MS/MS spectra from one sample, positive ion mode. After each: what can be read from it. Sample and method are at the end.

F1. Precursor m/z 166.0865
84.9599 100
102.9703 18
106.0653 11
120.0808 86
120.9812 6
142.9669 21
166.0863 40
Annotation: The ion is C9H12NO2+. Much of the strong signal is not assigned to this ion. Elutes at 3.0 min.

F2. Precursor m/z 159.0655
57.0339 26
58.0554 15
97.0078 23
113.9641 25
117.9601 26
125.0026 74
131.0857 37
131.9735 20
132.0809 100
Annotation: Likely inorganic or metal-containing ion. A better scan would help confirm this. (p = 0.73). Elutes at 3.0 min.

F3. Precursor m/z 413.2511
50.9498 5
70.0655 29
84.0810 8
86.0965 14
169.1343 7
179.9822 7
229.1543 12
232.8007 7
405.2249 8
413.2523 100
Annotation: Fragments with one fitting formula: 169.1343 C9H17N2O+, 86.0965 C5H12N+, 84.0810 C5H10N+, 70.0655 C4H8N+. Elutes at 3.0 min.

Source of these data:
Sample origin: Rattus norvegicus
MS platform: Q Exactive
Material: cecum
Setting: site NY
Extract: 50% MeOH
Method: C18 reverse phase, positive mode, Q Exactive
Study: CMI - SEED - Cecum Metabolomics
